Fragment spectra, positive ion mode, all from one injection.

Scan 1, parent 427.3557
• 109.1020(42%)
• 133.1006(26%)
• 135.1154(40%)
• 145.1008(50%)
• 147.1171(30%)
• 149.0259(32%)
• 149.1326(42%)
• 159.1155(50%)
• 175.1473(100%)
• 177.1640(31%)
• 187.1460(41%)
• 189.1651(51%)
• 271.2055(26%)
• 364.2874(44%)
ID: Ion formula probably C29H47O2+. This scan alone may not settle the call. Elutes at 6.7 min.

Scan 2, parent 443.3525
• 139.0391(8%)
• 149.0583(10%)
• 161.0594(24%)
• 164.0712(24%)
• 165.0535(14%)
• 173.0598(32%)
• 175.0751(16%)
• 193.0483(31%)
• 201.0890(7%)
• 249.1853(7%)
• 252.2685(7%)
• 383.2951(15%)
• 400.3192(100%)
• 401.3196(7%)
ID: Ion formula probably C29H47O3+. This scan alone may not settle the call. Much of the strong signal is not assigned to this ion. Elutes at 6.6 min.

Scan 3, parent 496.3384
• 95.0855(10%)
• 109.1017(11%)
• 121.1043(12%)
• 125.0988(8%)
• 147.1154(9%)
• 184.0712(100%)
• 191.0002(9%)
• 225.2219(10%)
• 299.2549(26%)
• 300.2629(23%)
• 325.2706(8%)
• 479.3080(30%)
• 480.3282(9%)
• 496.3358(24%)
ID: Ion formula probably C24H51NO7P+. Elutes at 6.6 min.

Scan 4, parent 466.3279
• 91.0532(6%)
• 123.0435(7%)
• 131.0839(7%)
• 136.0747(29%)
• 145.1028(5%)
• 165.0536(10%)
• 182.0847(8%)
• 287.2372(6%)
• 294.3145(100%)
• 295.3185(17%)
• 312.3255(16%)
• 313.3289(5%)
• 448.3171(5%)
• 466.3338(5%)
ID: The ion is C23H49NO6P+. Elutes at 7.2 min.

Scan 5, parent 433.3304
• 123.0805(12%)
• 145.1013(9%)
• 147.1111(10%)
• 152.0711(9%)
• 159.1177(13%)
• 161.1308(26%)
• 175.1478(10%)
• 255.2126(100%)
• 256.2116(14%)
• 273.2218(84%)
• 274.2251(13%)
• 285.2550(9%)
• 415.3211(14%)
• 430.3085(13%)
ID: The ion is C27H45O4+. Elutes at 7.0 min.

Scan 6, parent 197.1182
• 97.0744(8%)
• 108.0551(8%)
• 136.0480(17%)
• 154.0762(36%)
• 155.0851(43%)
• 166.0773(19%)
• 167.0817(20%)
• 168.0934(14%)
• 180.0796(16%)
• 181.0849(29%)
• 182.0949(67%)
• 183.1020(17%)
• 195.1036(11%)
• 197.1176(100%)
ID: Neutral losses: CH5N to 166.0773. Small ions: 155.0851 C12H11+. Elutes at 6.7 min.

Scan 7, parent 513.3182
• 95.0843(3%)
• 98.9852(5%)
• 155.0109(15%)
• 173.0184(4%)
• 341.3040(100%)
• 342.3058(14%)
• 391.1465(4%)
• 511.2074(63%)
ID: Likely the lipid LPG 18:0 (C24H49O9P, [M+H]+). This scan alone may not settle the call. Confidence 0.71. Elutes at 7.5 min.
Peak assignments: 341.3040 C21H41O3+; 155.0109 C3H8O5P+; 98.9852 H4O4P+

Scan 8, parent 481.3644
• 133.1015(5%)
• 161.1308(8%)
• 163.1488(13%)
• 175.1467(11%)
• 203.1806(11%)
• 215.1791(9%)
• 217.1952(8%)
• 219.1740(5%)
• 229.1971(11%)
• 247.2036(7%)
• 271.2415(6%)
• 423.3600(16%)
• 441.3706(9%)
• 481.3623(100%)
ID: Small ions: 163.1488 C12H19+, 133.1015 C10H13+. Elutes at 7.3 min.

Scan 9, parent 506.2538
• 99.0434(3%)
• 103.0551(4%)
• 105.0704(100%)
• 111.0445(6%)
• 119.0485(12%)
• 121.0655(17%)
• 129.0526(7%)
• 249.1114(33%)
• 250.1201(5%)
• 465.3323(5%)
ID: Tentatively Cc1ccc(C2OCC(C3OC(c4ccc(C)cc4)OC4COC(c5ccc(C)cc5)OC43)O2)cc1 or a related isomer (C30H32O6, [M+NH4]+). Confidence 0.51. Elutes at 7.6 min.
Chance of each structure for C30H32O6 [M+NH4]+: Cc1ccc(C2OCC(C3OC(c4ccc(C)cc4)OC4COC(c5ccc(C)cc5)OC43)O2)cc1 (19%); none of these (81%)
Peak assignments: 249.1114 C14H17O4+; 121.0655 C8H9O+; 119.0485 C8H7O+; 111.0445 C6H7O2+; 105.0704 C8H9+; 103.0551 C8H7+

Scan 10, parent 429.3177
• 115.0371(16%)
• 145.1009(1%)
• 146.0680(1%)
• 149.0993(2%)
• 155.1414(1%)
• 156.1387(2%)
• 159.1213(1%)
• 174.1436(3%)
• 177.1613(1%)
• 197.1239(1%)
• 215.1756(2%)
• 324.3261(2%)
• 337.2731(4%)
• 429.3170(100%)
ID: Ion formula probably C22H46NaO6+. Confidence 0.54. Elutes at 7.0 min.
Peak assignments: 429.3170 C22H46NaO6+ precursor; 337.2731 C21H37O3+ (CH9NaO3 lost); 145.1009 C11H13+; 115.0371 C3H8NaO3+

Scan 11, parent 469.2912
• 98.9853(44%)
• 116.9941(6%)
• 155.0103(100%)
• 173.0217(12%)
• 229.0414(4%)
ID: Ion formula probably C22H46O8P+. This scan alone may not settle the call. Confidence 0.75. Elutes at 7.0 min.
Peak assignments: 173.0217 C3H10O6P+; 155.0103 C3H8O5P+

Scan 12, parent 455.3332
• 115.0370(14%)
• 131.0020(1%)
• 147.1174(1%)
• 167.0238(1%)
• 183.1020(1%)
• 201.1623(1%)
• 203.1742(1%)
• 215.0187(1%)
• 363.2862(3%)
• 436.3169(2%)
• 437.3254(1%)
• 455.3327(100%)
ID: C24H48NaO6+; most likely C24H48O6 as [M+Na]+. No structure assigned. Class: Fatty Acyls. Confidence 0.98. Elutes at 7.2 min.
Peak assignments: 455.3327 C24H48NaO6+ precursor; 437.3254 C24H46NaO5+ (H2O lost); 363.2862 C21H40NaO3+ (C3H8O3 lost); 183.1020 C10H15O3+; 147.1174 C11H15+; 115.0370 C3H8NaO3+

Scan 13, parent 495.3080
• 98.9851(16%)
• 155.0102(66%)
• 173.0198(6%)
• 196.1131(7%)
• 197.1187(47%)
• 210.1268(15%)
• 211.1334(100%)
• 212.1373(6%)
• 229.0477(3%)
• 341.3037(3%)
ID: A weak lead: LPG O-18:2, C24H47O8P, [M+H]+. This scan alone may not settle the call. Confidence 0.52. Elutes at 7.1 min.
Peak assignments: 211.1334 C12H19O3+; 155.0102 C3H8O5P+; 98.9851 H4O4P+

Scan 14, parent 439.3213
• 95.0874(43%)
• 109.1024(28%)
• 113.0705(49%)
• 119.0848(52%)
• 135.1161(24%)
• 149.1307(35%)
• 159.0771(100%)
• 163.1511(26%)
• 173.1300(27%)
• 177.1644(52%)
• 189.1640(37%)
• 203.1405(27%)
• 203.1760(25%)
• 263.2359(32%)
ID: Ion formula probably C29H43O3+. This scan alone may not settle the call. Much of the strong signal is not assigned to this ion. Elutes at 6.6 min.

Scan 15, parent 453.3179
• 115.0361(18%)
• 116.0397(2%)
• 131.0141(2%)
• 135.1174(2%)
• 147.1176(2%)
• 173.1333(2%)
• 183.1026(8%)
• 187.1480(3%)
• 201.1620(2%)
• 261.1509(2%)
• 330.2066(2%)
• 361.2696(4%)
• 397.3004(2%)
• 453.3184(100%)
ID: Small ions: 173.1333 C13H17+, 135.1174 C10H15+. Elutes at 6.8 min.

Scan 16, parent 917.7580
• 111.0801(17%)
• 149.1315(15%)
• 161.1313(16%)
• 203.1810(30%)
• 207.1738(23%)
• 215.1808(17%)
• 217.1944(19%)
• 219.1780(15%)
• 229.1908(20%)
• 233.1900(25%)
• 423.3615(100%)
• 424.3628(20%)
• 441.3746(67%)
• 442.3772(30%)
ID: Ion formula probably C60H101O6+. Class: Glycerolipids. Confidence 0.90. Elutes at 7.3 min.
Peak assignments: 441.3746 C30H49O2+; 423.3615 C30H47O+; 233.1900 C16H25O+; 217.1944 C16H25+; 207.1738 C14H23O+; 111.0801 C7H11O+

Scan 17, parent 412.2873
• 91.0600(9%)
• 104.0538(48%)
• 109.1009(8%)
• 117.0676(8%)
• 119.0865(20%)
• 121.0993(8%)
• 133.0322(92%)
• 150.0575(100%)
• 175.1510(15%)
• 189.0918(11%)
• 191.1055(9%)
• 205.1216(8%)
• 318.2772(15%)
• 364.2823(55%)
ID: Likely the lipid FA 18:2 amide of methionine (C23H41NO3S, [M+H]+). Confidence 0.76. Elutes at 7.6 min.
Peak assignments: 205.1216 C13H17O2+; 189.0918 C12H13O2+; 175.1510 C10H23S+; 150.0575 C5H12NO2S+; 133.0322 C5H9O2S+; 119.0865 C9H11+; 109.1009 C8H13+; 104.0538 C4H10NS+

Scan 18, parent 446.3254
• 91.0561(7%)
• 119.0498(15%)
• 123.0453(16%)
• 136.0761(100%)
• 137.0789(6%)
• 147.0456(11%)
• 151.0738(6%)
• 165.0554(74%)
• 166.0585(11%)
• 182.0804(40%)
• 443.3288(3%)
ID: The ion is C27H44NO4+. This scan alone may not settle the call. Confidence 0.91. Elutes at 7.6 min.
Peak assignments: 182.0804 C9H12NO3+; 165.0554 C9H9O3+; 136.0761 C8H10NO+; 119.0498 C8H7O+

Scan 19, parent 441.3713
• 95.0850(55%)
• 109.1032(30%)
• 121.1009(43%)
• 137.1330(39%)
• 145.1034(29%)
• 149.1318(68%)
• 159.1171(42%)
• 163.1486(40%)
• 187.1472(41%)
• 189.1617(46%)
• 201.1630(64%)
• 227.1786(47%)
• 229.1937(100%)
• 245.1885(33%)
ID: [M+H]+ of C30H48O2, probably Soyaspongenol C, CC1(C)C=CC2(C)CCC3(C)C(=CCC4C5(C)CCC(O)C(C)(CO)C5CCC43C)C2C1. Elutes at 7.2 min.

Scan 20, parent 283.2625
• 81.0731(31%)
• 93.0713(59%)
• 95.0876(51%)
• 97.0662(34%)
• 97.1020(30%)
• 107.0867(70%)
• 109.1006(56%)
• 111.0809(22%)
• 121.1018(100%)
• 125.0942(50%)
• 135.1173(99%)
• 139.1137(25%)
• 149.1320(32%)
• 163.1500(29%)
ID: The ion is C18H35O2+. Another ion of the same compound would help confirm this. Elutes at 7.1 min.

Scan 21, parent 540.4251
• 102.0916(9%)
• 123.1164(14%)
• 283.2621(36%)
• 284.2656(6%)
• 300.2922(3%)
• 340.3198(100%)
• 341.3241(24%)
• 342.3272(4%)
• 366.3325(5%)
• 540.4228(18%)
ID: The ion is C31H58NO6+. Elutes at 7.1 min.

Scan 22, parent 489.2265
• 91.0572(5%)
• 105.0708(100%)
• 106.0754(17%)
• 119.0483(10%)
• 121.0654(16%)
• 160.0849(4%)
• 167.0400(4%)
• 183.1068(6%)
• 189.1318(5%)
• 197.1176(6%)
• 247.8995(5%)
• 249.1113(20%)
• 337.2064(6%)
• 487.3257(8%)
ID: Ion formula probably C30H33O6+. Another ion of the same compound would help confirm this. Confidence 0.80. Elutes at 7.5 min.
Peak assignments: 249.1113 C14H17O4+; 197.1176 C11H17O3+; 121.0654 C8H9O+; 119.0483 C8H7O+; 105.0708 C8H9+

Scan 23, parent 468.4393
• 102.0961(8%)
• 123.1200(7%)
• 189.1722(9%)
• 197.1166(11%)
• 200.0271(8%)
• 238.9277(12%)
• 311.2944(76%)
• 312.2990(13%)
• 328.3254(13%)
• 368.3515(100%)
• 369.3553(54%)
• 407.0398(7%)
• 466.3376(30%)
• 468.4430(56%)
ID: Ion formula probably C29H58NO3+. Confidence 0.75. Elutes at 7.5 min.
Peak assignments: 468.4430 C29H58NO3+ precursor; 368.3515 C23H46NO2+; 311.2944 C20H39O2+; 197.1166 C11H17O3+

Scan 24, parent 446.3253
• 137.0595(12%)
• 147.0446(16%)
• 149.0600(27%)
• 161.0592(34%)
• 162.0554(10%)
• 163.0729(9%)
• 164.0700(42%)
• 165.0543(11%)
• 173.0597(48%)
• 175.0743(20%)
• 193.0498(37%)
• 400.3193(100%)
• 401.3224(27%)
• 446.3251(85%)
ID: The ion is C27H44NO4+. Confidence 0.97. Elutes at 6.6 min.
Peak assignments: 446.3251 C27H44NO4+ precursor; 193.0498 C10H9O4+; 173.0597 C11H9O2+; 165.0543 C9H9O3+; 164.0700 C9H10NO2+; 162.0554 C9H8NO2+; 161.0592 C10H9O2+; 149.0600 C9H9O2+; 147.0446 C9H7O2+; 137.0595 C8H9O2+

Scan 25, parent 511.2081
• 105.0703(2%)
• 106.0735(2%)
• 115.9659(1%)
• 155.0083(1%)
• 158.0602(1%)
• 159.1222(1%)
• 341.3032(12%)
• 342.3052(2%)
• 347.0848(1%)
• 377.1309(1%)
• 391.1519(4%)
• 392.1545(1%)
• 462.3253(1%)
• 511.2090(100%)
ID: Ion formula probably C30H32NaO6+. Another ion of the same compound would help confirm this. Elutes at 7.5 min.

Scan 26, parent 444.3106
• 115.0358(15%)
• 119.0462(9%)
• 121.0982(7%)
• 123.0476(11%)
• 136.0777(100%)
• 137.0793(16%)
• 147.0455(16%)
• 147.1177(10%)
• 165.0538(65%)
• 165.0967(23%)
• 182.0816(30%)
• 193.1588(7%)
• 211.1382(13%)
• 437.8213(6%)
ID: The ion is C27H42NO4+. Elutes at 7.2 min.

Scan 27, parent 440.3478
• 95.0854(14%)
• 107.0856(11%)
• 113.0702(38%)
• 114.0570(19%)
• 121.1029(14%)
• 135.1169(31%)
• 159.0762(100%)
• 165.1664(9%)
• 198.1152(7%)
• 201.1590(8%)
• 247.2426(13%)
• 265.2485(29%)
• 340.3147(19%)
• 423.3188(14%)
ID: A weak lead: FA 18:1 amide of citrulline, C24H45N3O4, [M+H]+. Confidence 0.57. Elutes at 7.0 min.
Peak assignments: 247.2426 C18H31+; 201.1590 C10H21N2O2+; 159.0762 C6H11N2O3+; 135.1169 C10H15+; 113.0702 C5H9N2O+; 107.0856 C8H11+; 95.0854 C7H11+

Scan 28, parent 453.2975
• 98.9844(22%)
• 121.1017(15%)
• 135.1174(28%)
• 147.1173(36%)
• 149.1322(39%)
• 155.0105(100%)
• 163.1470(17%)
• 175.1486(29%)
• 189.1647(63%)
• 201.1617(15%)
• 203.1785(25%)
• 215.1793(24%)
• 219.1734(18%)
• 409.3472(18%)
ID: The ion is C29H41O4+. This scan alone may not settle the call. Elutes at 6.6 min.

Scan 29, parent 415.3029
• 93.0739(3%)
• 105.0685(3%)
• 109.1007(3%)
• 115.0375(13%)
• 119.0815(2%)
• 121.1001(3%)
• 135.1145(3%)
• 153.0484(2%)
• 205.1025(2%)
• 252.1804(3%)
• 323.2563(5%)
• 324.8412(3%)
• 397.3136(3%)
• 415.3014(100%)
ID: The ion is C21H44NaO6+. This scan alone may not settle the call. Elutes at 6.6 min.

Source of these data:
Organism or sample type: Mus musculus
Acquired on: impact
Study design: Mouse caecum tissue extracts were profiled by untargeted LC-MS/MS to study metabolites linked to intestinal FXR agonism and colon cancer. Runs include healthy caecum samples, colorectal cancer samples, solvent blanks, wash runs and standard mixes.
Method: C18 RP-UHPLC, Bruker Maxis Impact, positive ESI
Material: caecum tissue
Health: healthy
Extract: methanol-water (1:1)
Dataset: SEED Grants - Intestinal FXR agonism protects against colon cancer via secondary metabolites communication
Keywords: SEED Grants, Mouse, GNPS, Metabolomics
Accession: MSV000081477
